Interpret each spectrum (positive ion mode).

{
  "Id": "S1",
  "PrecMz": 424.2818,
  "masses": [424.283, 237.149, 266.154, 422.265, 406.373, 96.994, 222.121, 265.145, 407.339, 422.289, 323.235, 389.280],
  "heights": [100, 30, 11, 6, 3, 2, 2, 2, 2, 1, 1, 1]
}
Formula candidates: C20H43NO6P+ 0.30. It comes off at 3.1 min.

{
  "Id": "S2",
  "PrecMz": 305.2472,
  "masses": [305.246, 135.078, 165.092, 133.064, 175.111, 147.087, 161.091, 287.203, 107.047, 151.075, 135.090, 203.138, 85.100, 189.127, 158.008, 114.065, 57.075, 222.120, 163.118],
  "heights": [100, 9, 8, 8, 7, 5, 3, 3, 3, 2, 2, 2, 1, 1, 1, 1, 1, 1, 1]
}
Ion formula C18H34NaO2+; adduct and structure open. Another ion of the same compound would help confirm this. It comes off at 3.1 min.

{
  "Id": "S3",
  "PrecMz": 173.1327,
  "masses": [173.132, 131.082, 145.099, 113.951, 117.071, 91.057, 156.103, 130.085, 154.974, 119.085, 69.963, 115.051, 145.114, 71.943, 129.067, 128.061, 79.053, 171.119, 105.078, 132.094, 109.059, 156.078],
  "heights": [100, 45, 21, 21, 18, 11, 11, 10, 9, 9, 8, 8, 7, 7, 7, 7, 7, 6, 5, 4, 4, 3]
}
Best ion formula, uncertain: C13H17+. May be an in-source fragment. It comes off at 3.3 min.

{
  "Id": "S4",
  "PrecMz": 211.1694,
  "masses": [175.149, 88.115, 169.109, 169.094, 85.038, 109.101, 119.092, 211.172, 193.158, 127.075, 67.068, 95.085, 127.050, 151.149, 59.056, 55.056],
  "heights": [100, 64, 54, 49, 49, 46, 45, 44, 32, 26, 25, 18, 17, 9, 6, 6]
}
Neutral losses: 2 H2O to 175.149. By mass alone: 151.149 C11H19+, 109.101 C8H13+. It comes off at 3.3 min.

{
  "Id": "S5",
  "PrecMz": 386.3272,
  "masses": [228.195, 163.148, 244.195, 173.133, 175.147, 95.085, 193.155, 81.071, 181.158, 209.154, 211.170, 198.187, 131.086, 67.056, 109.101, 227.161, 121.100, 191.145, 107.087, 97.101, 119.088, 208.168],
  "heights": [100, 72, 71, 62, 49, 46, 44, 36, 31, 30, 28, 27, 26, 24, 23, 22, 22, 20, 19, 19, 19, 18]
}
By mass alone: 173.133 C13H17+, 163.148 C12H19+, 131.086 C10H11+, 109.101 C8H13+, 107.087 C8H11+, 97.101 C7H13+, 95.085 C7H11+, 81.071 C6H9+. It comes off at 3.3 min.

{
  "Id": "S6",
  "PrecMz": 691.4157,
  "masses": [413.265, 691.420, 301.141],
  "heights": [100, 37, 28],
  "ion": ["C24H38NaO4+", "precursor", "C16H22NaO4+"]
}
Best ion formula, uncertain: C40H60NaO8+. This scan alone may not settle the call. It comes off at 3.4 min.

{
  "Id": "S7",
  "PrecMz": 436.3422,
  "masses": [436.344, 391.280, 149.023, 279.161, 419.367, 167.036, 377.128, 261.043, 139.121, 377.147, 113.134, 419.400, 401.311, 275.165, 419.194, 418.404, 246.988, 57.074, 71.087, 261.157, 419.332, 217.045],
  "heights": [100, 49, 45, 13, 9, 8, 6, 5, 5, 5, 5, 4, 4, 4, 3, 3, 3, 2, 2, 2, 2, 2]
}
Best ion formula, uncertain: C26H46NO4+. This scan alone may not settle the call. It comes off at 3.5 min.

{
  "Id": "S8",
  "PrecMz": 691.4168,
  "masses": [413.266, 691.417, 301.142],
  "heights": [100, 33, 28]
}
Best ion formula, uncertain: C40H60NaO8+. This scan alone may not settle the call. It comes off at 3.8 min.

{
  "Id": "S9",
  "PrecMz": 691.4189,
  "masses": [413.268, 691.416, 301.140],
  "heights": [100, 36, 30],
  "ion": ["", "precursor", "C16H22NaO4+"]
}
Best ion formula, uncertain: C40H60NaO8+. It comes off at 4.0 min.

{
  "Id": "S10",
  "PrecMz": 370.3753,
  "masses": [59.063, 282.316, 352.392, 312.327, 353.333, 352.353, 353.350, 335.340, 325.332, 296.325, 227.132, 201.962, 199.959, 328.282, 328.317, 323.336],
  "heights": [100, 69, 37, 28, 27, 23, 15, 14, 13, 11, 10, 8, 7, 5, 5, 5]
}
Neutral losses: NH3 to 353.350, H2O + NH3 to 335.340. It comes off at 4.7 min.

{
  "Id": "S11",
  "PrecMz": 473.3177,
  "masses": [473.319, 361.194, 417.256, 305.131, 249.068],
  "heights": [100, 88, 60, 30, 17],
  "ion": ["precursor", "C21H30O3P+", "C25H38O3P+ loss of C4H8", "C17H22O3P+", "C13H14O3P+"]
}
Best ion formula, uncertain: C29H46O3P+. Likely class: Benzene and substituted derivatives. It comes off at 4.7 min.
Possible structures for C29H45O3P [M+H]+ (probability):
  CC(C)(C)c1ccc(OP(C)(=O)Oc2ccc(C(C)(C)C)cc2C(C)(C)C)c(C(C)(C)C)c1 (30%)
  bis(2,4-ditert-butylphenyl) methyl phosphite, COP(Oc1ccc(C(C)(C)C)cc1C(C)(C)C)Oc1ccc(C(C)(C)C)cc1C(C)(C)C (11%)
  Cc1cc(C(C)(C)C)c(OP(O)Oc2ccc(C(C)(C)C)cc2C(C)(C)C)c(C(C)(C)C)c1 (4%)
  Cc1cc(C(C)(C)C)cc(C(C)(C)C)c1OP(O)Oc1ccc(C(C)(C)C)cc1C(C)(C)C (3%)
  not listed (52%)

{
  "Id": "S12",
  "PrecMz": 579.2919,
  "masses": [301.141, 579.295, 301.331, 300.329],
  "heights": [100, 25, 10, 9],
  "ion": ["C16H22NaO4+", "precursor", "", ""]
}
Best ion formula, uncertain: C32H44NaO8+. It comes off at 4.9 min.

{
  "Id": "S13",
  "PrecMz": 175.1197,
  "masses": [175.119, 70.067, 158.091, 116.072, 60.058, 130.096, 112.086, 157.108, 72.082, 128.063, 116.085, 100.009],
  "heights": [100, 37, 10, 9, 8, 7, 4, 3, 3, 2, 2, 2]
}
Best ion formula, uncertain: C6H15N4O2+. This scan alone may not settle the call. It comes off at 5.0 min.

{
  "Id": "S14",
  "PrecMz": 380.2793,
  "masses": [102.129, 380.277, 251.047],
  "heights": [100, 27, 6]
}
By mass alone: 102.129 C6H16N+. Formula candidates: C22H38NO4+ 0.34. It comes off at 5.0 min.

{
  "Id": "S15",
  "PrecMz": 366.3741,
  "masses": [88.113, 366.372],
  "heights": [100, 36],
  "ion": ["C5H14N+", "precursor"]
}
Best ion formula, uncertain: C24H48NO+. This scan alone may not settle the call. It comes off at 5.2 min.
Possible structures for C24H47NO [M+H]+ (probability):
  N-pentylnonadec-9-enamide, CCCCCCCCCC=CCCCCCCCC(=O)NCCCCC (27%)
  not listed (73%)

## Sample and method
Source: Mus musculus
Study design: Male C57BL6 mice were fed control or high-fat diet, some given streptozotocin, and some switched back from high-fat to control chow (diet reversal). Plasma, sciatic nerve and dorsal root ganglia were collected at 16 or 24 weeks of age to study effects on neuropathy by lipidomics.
Material: dorsal root ganglia
Treatment: control diet
Time: 24 weeks of age
Strain: C57BL/6
Project: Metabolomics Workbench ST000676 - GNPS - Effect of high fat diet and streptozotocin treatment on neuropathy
